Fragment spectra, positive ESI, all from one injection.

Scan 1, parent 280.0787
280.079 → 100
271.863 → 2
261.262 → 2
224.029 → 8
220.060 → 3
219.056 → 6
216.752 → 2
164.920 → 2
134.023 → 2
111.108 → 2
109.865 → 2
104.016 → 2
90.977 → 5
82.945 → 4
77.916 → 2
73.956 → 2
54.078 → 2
The ion is C11H15NNaO6+. Another ion of the same compound would help confirm this. RT = 1.6 min

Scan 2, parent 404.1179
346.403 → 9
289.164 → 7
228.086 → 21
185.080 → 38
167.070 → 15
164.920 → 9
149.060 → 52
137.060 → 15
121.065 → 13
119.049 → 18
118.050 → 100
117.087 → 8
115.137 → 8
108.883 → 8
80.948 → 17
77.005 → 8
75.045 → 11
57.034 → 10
Tentative composition C16H22NO11+. (p = 0.74). RT = 2.0 min.
Chance of each structure for C16H21NO11 [M+H]+: NC(=O)OCC(O)COc1ccccc1OC1OC(C(=O)O)C(O)C(O)C1O, p=20% | none of these, p=80%

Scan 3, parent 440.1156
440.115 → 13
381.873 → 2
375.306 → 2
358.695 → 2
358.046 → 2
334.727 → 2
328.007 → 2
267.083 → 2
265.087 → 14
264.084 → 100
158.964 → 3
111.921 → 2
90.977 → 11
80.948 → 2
[M+Na]+ of C17H23NO11; a weak lead is COc1ccccc1OCC(COC(N)=O)OC1OC(C(=O)O)C(O)C(O)C1O or something close to it. Likely class: Organooxygen compounds. Another ion of the same compound would help confirm this. (p = 0.62). RT = 2.5 min

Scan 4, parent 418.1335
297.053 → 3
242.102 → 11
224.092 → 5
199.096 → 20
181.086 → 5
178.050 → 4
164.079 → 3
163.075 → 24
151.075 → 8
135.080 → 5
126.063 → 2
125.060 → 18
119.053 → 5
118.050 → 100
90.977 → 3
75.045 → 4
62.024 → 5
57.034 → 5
[M+H]+ of C17H23NO11; a weak lead is COc1ccccc1OCC(COC(N)=O)OC1OC(C(=O)O)C(O)C(O)C1O or something close to it. Likely class: Organooxygen compounds. (p = 0.67). RT = 2.6 min.
Chance of each structure for C17H23NO11 [M+H]+: COc1ccccc1OCC(COC(N)=O)OC1OC(C(=O)O)C(O)C(O)C1O, p=67% | none of these, p=33%

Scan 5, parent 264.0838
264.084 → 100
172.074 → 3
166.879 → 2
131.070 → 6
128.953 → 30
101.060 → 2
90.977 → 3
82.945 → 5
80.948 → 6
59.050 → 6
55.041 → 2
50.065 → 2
The ion is C11H15NNaO5+. Another ion of the same compound would help confirm this. RT = 2.8 min

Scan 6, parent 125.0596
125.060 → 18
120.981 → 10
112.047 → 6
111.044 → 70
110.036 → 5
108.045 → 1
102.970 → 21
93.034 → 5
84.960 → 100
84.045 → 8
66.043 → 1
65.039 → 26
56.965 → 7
The ion is C7H9O2+. Possibly formed in the source. RT = 2.8 min

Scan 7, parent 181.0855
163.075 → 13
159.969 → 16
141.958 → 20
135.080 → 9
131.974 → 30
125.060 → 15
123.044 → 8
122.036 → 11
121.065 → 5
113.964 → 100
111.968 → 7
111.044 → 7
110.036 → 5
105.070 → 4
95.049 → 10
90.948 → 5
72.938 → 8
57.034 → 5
Tentative composition C10H13O3+. Some main peaks are unassigned, so the spectrum may be mixed. RT = 2.8 min

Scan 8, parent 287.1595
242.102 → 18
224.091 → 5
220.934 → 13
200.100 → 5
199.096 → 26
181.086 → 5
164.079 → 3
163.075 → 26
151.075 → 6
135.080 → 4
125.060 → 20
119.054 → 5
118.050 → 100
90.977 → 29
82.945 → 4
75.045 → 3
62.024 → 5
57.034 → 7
Likely formula C13H22N2O5 ([M+H]+, ion C13H23N2O5+). (p = 0.78). RT = 2.8 min

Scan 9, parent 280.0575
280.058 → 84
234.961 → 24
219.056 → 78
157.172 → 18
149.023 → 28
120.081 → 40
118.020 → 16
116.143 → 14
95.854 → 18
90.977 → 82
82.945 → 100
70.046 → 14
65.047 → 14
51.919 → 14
The ion is C11H15KNO5+. Another ion of the same compound would help confirm this. RT = 2.8 min

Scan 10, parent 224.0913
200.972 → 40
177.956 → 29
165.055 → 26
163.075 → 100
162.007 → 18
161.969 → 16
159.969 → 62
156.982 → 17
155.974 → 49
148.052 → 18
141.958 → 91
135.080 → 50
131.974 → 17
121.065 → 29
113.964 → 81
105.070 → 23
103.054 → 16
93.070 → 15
The ion is C11H14NO4+. Some main peaks are unassigned, so the spectrum may be mixed. RT = 2.8 min

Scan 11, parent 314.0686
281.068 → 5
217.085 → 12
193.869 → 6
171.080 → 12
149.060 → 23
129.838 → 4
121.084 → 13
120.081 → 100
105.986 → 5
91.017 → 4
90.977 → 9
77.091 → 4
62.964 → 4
Ranked ion formulas (unconfirmed): C13H16NO6S+ (50% of fragment height). By mass alone: 120.081 C8H10N+. Commonly read as 120.081 (phenylalanine immonium), though other structures fit. RT = 3.0 min

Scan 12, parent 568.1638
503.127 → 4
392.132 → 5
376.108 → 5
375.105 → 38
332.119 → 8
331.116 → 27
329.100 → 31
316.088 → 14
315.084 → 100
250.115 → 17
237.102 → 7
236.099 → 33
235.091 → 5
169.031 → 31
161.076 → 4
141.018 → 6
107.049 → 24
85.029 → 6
By mass alone: 141.018 C6H5O4+, 107.049 C7H7O+. RT = 3.7 min

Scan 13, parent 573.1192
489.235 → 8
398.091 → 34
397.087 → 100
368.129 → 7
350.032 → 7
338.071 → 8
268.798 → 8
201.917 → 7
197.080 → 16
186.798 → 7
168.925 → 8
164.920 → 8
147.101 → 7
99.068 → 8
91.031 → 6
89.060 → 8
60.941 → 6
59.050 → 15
Precursor loses C6H8O6 to 397.087. By mass alone: 147.101 C7H15O3+, 89.060 C4H9O2+. RT = 3.7 min

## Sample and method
Source: Homo sapiens
Instrument: Q Exactive
Sample metadata: material: blood plasma
Study: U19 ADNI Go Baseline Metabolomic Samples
Tags: plasma
